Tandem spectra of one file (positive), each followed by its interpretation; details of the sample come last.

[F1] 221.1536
55.0546 16 C4H7+
57.0703 30 C4H9+
69.0701 25 C5H9+
83.0849 34 C6H11+
90.9740 17
107.0808 28
109.0972 41
111.0764 90
119.0830 22
121.0622 56
133.1002 27 C10H13+ loss of C4H8O2
135.0794 18 C9H11O+ loss of C5H10O
137.0961 38 C9H13O+ loss of C5H8O
153.0910 46 C9H13O2+ loss of C5H8
165.0910 36 C10H13O2+ loss of C4H8
175.1481 51 C13H19+ loss of CH2O2
193.1587 71 C13H21O+ loss of CO
221.1535 100 C14H21O2+ (precursor)
Identity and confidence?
Likely formula C14H20O2 ([M+H]+, ion C14H21O2+). Eluted at 2.8 min.
Possible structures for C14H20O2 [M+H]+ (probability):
  2,6-Di-tert-butyl-1,4-benzoquinone, CC(C)(C)C1=CC(=O)C=C(C(C)(C)C)C1=O (22%)
  3,5-Di-tert-butyl-o-benzoquinone, CC(C)(C)C1=CC(=O)C(=O)C(C(C)(C)C)=C1 (7%)
  CC(C)(C)C1=CC(=O)C(C(C)(C)C)=CC1=O (5%)
  none of these (66%)

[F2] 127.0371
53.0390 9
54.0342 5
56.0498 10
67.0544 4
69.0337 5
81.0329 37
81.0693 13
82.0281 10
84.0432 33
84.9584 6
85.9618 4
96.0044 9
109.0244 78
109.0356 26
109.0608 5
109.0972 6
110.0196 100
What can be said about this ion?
By mass alone: 82.0281 C4H4NO+, 81.0329 C5H5O+. No confident formula. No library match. Eluted at 2.6 min.

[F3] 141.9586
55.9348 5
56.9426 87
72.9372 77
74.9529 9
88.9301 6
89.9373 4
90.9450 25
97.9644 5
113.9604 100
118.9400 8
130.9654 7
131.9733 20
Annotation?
Reads as inorganic or metal-containing ion. Eluted at 2.9 min.

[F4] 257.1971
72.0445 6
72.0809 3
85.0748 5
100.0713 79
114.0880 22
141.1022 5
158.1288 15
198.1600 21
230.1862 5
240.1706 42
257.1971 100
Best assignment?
Tentative composition C12H25N4O2+. Eluted at 2.7 min.

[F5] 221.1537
55.0546 19 C4H7+
57.0702 47 C4H9+
69.0701 24 C5H9+
83.0849 33 C6H11+
90.9740 77
107.0808 32
109.0972 39
111.0764 95
119.0830 25
121.0621 65
133.1002 26 C10H13+ loss of C4H8O2
135.0794 24 C9H11O+ loss of C5H10O
137.0961 45 C9H13O+ loss of C5H8O
153.0910 45 C9H13O2+ loss of C5H8
165.0910 40 C10H13O2+ loss of C4H8
175.1481 51 C13H19+ loss of CH2O2
193.1587 79 C13H21O+ loss of CO
221.1535 100 C14H21O2+ (precursor)
What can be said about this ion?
Likely formula C14H20O2 ([M+H]+, ion C14H21O2+). Eluted at 2.7 min.
Possible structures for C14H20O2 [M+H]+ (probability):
  2,6-Di-tert-butyl-1,4-benzoquinone, CC(C)(C)C1=CC(=O)C=C(C(C)(C)C)C1=O (22%)
  3,5-Di-tert-butyl-o-benzoquinone, CC(C)(C)C1=CC(=O)C(=O)C(C(C)(C)C)=C1 (7%)
  CC(C)(C)C1=CC(=O)C(C(C)(C)C)=CC1=O (5%)
  none of these (66%)

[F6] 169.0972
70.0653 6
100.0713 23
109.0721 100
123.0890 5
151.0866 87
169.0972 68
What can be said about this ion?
Ion formula C8H13N2O2+; adduct and structure open. This scan alone may not settle the call. Eluted at 2.6 min.

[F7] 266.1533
58.0655 6 C3H8N+
70.0653 10 C4H8N+
72.0445 3 C3H6NO+
72.0809 15 C4H10N+
84.0796 6 C5H10N+
111.1002 6
112.0716 2
114.0880 17
136.0618 2
148.0427 2 C5H10NO2S+
150.0583 3 C5H12NO2S+
170.1413 4
179.0848 36 C6H15N2O2S+ loss of C4H9NO
207.1161 7 C8H19N2O2S+ loss of C2H5NO
221.0954 3 C8H17N2O3S+ loss of C2H7N
224.1427 6 C8H22N3O2S+ loss of C2H2O
249.1267 8 C10H21N2O3S+ loss of NH3
266.1532 100 C10H24N3O3S+ (precursor)
Best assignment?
Likely formula C10H23N3O3S ([M+H]+, ion C10H24N3O3S+). Eluted at 2.9 min.

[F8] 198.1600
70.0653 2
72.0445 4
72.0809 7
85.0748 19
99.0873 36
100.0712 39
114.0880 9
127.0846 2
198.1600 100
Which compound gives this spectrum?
Ion formula C10H20N3O+; adduct and structure open. May be an in-source fragment. Eluted at 2.7 min.

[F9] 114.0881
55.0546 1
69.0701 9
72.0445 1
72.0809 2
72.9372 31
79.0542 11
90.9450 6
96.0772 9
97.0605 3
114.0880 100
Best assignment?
Precursor loses H2O to 96.0772. No confident formula. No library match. Eluted at 2.8 min.

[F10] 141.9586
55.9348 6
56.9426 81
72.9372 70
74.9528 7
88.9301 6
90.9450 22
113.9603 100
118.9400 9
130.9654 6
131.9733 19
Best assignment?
Reads as inorganic or metal-containing ion. Eluted at 2.7 min.

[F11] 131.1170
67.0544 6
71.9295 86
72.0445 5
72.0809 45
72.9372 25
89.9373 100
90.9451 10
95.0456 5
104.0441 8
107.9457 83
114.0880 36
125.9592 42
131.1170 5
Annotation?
By mass alone: 72.0809 C4H10N+, 72.0445 C3H6NO+. No confident formula. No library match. Eluted at 2.6 min.

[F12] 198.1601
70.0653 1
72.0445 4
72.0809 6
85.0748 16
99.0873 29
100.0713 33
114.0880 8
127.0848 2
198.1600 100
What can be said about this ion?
Tentative composition C10H20N3O+. The call may need more than this one scan. Eluted at 2.8 min.

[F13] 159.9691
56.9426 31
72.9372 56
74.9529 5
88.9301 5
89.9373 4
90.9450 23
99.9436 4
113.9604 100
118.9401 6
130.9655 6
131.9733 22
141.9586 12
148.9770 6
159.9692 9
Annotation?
Reads as inorganic or metal-containing ion. Eluted at 2.8 min.

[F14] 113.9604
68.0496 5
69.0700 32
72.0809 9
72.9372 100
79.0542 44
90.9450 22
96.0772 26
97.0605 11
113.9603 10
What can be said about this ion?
No confident formula. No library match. Eluted at 2.8 min.

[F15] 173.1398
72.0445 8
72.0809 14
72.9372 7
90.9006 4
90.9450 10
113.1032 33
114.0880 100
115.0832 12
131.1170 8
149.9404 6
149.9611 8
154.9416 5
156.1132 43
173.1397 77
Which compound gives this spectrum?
Tentative composition C7H17N4O+. The call may need more than this one scan. Some main peaks are unassigned, so the spectrum may be mixed. Eluted at 2.6 min.

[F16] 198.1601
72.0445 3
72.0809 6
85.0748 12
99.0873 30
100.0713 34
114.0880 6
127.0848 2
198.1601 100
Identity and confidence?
Tentative composition C10H20N3O+. Another ion of the same compound would help confirm this. Eluted at 2.7 min.

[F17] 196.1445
60.0447 2 C2H6NO+
72.0445 7 C3H6NO+
72.0809 14 C4H10N+
83.0598 14 C4H7N2+
84.0796 9 C5H10N+
86.0952 4 C5H12N+
114.0880 49
151.1104 3
152.1182 8 C8H14N3+ loss of C2H4O
154.9417 3
164.1183 3 C9H14N3+ loss of CH4O
172.9523 4
173.0295 2
191.0401 2
196.1445 100 C10H18N3O+ (precursor)
What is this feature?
Tentative composition C10H18N3O+. Eluted at 2.8 min.

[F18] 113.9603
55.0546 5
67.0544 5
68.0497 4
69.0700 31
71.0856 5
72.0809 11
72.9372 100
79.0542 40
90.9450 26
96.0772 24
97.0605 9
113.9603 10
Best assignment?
No confident formula. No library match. Eluted at 2.9 min.

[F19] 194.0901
56.9651 1
58.0655 4 C3H8N+
70.0653 1 C4H8N+
83.0209 1
92.0443 2
107.0444 2
125.0303 1
134.0566 7 C6H9NNaO+ loss of CH4N2O
135.0430 14
151.0842 7 C6H12N2NaO+ loss of HNCO
177.0634 5 C7H10N2NaO2+ loss of NH3
194.0900 100 C7H13N3NaO2+ (precursor)
Best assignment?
Likely formula C7H13N3O2 ([M+Na]+, ion C7H13N3NaO2+). Eluted at 2.8 min.
Possible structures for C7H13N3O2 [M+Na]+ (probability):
  N-carbamoyl-2-pyrrolidin-2-ylacetamide, NC(=O)NC(=O)CC1CCCN1 (10%)
  none of these (90%)

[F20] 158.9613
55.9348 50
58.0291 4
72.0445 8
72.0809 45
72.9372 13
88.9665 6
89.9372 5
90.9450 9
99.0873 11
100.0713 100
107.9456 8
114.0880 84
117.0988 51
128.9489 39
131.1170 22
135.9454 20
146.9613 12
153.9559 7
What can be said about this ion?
Likely iron adduct ion: FeC3H5NO3+. This scan alone may not settle the call. Eluted at 2.8 min.

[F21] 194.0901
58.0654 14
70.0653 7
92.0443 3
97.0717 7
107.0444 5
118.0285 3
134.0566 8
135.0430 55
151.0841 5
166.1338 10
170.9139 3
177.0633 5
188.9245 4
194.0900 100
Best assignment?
Tentative composition C7H13N3NaO2+. Eluted at 2.7 min.

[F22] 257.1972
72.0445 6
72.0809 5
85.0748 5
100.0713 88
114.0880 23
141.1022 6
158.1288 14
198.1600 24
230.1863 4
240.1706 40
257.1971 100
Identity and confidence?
Tentative composition C12H25N4O2+. Eluted at 2.7 min.

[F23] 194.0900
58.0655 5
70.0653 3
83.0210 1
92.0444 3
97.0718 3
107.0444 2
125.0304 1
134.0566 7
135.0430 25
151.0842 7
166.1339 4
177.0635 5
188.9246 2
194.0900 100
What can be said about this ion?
Likely formula C7H13N3O2 ([M+Na]+, ion C7H13N3NaO2+). Eluted at 2.7 min.

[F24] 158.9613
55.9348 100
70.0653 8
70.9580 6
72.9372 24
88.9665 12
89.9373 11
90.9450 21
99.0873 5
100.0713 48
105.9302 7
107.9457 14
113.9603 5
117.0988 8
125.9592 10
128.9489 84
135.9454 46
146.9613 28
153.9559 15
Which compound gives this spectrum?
Reads as inorganic or metal-containing ion. Eluted at 2.8 min.

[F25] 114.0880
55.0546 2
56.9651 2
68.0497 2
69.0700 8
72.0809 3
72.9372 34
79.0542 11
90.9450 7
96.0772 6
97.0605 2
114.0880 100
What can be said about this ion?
Precursor loses H2O to 96.0772. No confident formula. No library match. Eluted at 2.7 min.

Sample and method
Species: Caenorhabditis elegans
Mass spectrometer: Q Exactive HF
Study design: Comparative metabolomics of C. elegans mutants lacking lysosome-related organelles (glo-1) or carboxylesterases (cest genes) against wild type, to find which modular ascarosides and glucosides depend on them. Worm body (endo) and spent medium (exo) extracts were analysed.
Sample: method: positive ion mode; genotype: cest-33 mutant; material: spent medium (exo-metabolome)
Study: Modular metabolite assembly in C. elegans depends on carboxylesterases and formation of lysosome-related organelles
